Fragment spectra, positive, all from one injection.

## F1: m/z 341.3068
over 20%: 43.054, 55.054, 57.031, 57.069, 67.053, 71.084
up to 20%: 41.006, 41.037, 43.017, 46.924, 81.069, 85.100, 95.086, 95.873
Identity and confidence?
Likely formula C21H40O3 ([M+H]+, ion C21H41O3+). Retention 9.2 min.
Annotated peaks: m/z 43.017 C2H3O+ | m/z 43.054 C3H7+ | m/z 55.054 C4H7+ | m/z 57.069 C4H9+ | m/z 67.053 C5H7+ | m/z 71.084 C5H11+ | m/z 81.069 C6H9+ | m/z 85.100 C6H13+
Possible structures for C21H40O3 [M+H]+ (probability): 33% Glycidyl stearate, CCCCCCCCCCCCCCCCCC(=O)OCC1CO1 | 4% oxiran-2-ylmethyl 16-methylheptadecanoate, CC(C)CCCCCCCCCCCCCCC(=O)OCC1CO1 | 4% oxiran-2-ylmethyl 2-octyldecanoate, CCCCCCCCC(CCCCCCCC)C(=O)OCC1CO1 | 59% not listed

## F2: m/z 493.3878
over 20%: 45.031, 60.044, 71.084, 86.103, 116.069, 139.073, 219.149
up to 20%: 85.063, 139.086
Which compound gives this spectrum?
Small ions: 139.086 C7H11N2O+, 116.069 C5H10NO2+, 71.084 C5H11+, 60.044 C2H6NO+. Retention 10.0 min.

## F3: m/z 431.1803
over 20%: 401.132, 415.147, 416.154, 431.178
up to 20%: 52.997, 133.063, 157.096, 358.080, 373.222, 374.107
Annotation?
Tentatively CC(C)(C)c1ccc2oc(-c3ccc(-c4nc5cc(C(C)(C)C)ccc5o4)s3)nc2c1 (C26H26N2O2S, [M+H]+). Class: Benzoxazoles. Retention 10.0 min.
Annotated peaks: m/z 157.096 C7H13N2O2+ | m/z 415.147 C25H23N2O2S+ (loss of CH4) | m/z 416.154 C25H24N2O2S+• | m/z 431.178 C26H27N2O2S+ (precursor)
Possible structures for C26H26N2O2S [M+H]+ (probability): 57% CC(C)(C)c1ccc2oc(-c3ccc(-c4nc5cc(C(C)(C)C)ccc5o4)s3)nc2c1 | 5% CC1(C)CCN2CCC(C)(C)c3c2c1cc1cc(-c2nc4ccccc4s2)c(=O)oc31 | 38% not listed

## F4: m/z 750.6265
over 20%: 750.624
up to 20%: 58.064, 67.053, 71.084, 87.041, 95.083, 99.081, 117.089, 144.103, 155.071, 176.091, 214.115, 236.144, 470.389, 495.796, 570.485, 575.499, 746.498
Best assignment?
Small ions: 99.081 C6H11O+, 71.084 C5H11+, 58.064 C3H8N+. Retention 9.9 min.

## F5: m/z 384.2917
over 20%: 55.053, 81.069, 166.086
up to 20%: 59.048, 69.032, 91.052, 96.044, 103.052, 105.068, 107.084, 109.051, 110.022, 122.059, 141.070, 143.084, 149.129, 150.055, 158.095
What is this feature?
Best ion formula, uncertain: C25H38NO2+. Retention 9.8 min.
Annotated peaks: m/z 55.053 C4H7+ | m/z 59.048 C3H7O+ | m/z 69.032 C4H5O+ | m/z 81.069 C6H9+ | m/z 96.044 C5H6NO+ | m/z 109.051 C6H7NO+• | m/z 122.059 C7H8NO+ | m/z 143.084 C11H11+ | m/z 150.055 C8H8NO2+ | m/z 158.095 C11H12N+ | m/z 166.086 C9H12NO2+

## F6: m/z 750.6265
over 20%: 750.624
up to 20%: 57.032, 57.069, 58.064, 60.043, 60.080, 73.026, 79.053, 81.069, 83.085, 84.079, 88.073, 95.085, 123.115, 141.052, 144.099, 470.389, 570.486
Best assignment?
Small ions: 95.085 C7H11+, 83.085 C6H11+, 81.069 C6H9+, 79.053 C6H7+, 60.080 C3H10N+, 58.064 C3H8N+, 57.069 C4H9+. Retention 9.9 min.

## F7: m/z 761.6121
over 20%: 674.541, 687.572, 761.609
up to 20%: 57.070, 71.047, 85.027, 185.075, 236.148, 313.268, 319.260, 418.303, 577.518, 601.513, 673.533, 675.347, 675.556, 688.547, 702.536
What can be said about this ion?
Small ions: 85.027 C4H5O2+, 57.070 C4H9+. Retention 9.5 min.

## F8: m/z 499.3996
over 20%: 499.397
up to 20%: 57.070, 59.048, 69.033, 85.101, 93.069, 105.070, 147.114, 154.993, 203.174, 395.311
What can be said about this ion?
Small ions: 105.070 C8H9+, 93.069 C7H9+, 85.101 C6H13+, 59.048 C3H7O+, 57.070 C4H9+. Tentative formulas, best first: C27H56NaO6+ 0.14. Retention 9.3 min.

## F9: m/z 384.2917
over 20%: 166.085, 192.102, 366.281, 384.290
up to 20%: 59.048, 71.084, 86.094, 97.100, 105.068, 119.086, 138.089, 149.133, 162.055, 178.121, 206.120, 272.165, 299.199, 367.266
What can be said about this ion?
Tentative formulas, best first: C25H38NO2+ 0.94. If right, neutral C25H37NO2, [M+H]+. Under C25H38NO2+: fragment formulas: 299.199 C20H27O2+, 178.121 C11H16NO+, 166.085 C9H12NO2+, 162.055 C9H8NO2+, 105.068 C8H9+, 97.100 C7H13+, 71.084 C5H11+, 59.048 C3H7O+. Retention 9.8 min.

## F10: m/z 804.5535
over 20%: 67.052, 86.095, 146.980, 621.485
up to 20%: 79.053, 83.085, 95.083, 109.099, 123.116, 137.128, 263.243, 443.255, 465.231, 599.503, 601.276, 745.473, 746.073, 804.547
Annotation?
Tentatively the lipid PC 36:4 (C44H80NO8P, [M+Na]+). Retention 10.1 min.
Annotated peaks: m/z 83.085 C6H11+ | m/z 86.095 C5H12N+ | m/z 123.116 C9H15+ | m/z 146.980 C2H5NaO4P+ | m/z 443.255 C23H40O6P+ | m/z 745.473 C41H71NaO8P+ (loss of C3H9N) | m/z 804.547 C44H80NNaO8P+ (precursor)

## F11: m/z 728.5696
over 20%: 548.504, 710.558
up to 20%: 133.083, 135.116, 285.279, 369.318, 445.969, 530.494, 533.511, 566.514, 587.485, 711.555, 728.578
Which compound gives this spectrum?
Composition C41H78NO9+; not identified further. This scan alone may not settle the call. Retention 9.9 min.

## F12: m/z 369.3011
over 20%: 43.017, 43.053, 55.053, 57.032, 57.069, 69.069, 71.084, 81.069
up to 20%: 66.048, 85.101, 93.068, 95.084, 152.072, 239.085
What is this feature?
Composition C22H41O4+; not identified further. Retention 9.6 min.
Annotated peaks: m/z 43.017 C2H3O+ | m/z 43.053 C3H7+ | m/z 57.069 C4H9+ | m/z 69.069 C5H9+ | m/z 71.084 C5H11+ | m/z 81.069 C6H9+ | m/z 85.101 C6H13+ | m/z 93.068 C7H9+ | m/z 95.084 C7H11+

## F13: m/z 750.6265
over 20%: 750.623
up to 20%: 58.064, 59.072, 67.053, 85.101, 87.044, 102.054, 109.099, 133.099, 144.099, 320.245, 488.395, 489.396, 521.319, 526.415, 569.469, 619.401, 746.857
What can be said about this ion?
Best ion formula, uncertain: C45H84NO7+. Retention 9.8 min.
Annotated peaks: m/z 67.053 C5H7+ | m/z 85.101 C6H13+ | m/z 87.044 C4H7O2+ | m/z 750.623 C45H84NO7+ (precursor)

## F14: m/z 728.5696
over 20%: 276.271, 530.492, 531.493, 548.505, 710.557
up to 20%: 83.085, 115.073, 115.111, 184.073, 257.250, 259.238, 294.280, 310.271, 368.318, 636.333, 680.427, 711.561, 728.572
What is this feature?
Composition C41H78NO9+; not identified further. This scan alone may not settle the call. Retention 9.9 min.

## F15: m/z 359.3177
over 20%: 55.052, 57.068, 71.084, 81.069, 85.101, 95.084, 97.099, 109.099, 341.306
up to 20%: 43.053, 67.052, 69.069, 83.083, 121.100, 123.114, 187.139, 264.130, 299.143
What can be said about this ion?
Composition C21H43O4+; not identified further. This scan alone may not settle the call. Retention 9.0 min.

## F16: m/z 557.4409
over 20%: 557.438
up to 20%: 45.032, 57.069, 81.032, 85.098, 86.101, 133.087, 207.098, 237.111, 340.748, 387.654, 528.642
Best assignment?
Small ions: 57.069 C4H9+, 45.032 C2H5O+. Retention 9.6 min.

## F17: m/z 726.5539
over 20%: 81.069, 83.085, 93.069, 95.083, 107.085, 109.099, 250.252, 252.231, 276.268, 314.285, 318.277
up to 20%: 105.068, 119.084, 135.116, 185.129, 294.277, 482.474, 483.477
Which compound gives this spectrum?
Tentatively the lipid HexCer 35:3;O3 (C41H75NO9, [M+H]+). Retention 9.8 min.
Annotated peaks: m/z 81.069 C6H9+ | m/z 83.085 C6H11+ | m/z 93.069 C7H9+ | m/z 105.068 C8H9+ | m/z 107.085 C8H11+ | m/z 119.084 C9H11+ | m/z 135.116 C10H15+ | m/z 250.252 C17H32N+ | m/z 252.231 C16H30NO+ | m/z 276.268 C19H34N+ | m/z 294.277 C19H36NO+ | m/z 318.277 C21H36NO+ | m/z 483.477 C34H61N+•

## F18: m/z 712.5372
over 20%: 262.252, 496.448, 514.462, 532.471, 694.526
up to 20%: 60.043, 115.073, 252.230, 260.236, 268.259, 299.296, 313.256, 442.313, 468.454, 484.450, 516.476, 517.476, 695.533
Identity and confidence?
Composition C40H74NO9+; not identified further. Retention 9.6 min.

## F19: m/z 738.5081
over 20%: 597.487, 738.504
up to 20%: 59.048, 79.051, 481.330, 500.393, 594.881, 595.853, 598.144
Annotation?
Best ion formula, uncertain: C39H74NNaO8P+. Retention 9.8 min.

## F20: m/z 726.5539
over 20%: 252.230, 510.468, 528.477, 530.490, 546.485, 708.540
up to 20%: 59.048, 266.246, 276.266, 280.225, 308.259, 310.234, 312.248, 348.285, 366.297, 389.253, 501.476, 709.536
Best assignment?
Probably HexCer 35:3;O3, C41H75NO9, as [M+H]+. Retention 9.8 min.
Annotated peaks: m/z 59.048 C3H7O+ | m/z 252.230 C16H30NO+ | m/z 266.246 C17H32NO+ | m/z 276.266 C19H34N+ | m/z 280.225 C17H30NO2+ | m/z 310.234 C18H32NO3+ | m/z 348.285 C22H38NO2+ | m/z 366.297 C22H40NO3+ | m/z 528.477 C35H62NO2+ | m/z 530.490 C35H64NO2+ | m/z 546.485 C35H64NO3+ | m/z 708.540 C41H74NO8+ (loss of H2O)

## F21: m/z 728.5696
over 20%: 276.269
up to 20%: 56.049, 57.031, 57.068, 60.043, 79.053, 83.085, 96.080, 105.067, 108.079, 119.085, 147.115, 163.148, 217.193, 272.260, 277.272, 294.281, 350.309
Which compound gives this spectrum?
Composition C41H78NO9+; not identified further. This scan alone may not settle the call. Retention 9.9 min.

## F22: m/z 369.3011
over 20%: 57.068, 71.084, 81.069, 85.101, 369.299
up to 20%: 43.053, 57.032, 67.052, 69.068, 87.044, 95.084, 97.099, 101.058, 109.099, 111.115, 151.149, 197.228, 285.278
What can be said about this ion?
Best ion formula, uncertain: C22H41O4+. This scan alone may not settle the call. Retention 9.5 min.

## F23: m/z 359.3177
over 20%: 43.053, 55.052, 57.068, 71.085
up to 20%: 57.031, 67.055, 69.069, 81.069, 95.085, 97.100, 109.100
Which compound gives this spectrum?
Likely formula C21H42O4 ([M+H]+, ion C21H43O4+). Retention 9.2 min.

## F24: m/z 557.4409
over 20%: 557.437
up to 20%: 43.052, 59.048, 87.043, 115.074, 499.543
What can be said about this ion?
Small ions: 87.043 C4H7O2+, 59.048 C3H7O+. Tentative formulas, best first: C39H57O2+ 0.20; C32H61O7+ 0.09. Retention 9.5 min.

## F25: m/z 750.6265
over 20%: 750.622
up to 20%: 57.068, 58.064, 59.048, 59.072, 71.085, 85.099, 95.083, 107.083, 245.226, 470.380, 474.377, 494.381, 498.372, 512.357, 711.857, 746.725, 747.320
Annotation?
Small ions: 71.085 C5H11+, 59.048 C3H7O+, 58.064 C3H8N+. Retention 10.0 min.

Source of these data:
Sample origin: Aspergillus parvulus
Acquired on: 6545 Q-TOF LC/MS
This injection: setting: agar plate screening; strain: IBT 22039; medium: potato dextrose agar
Study: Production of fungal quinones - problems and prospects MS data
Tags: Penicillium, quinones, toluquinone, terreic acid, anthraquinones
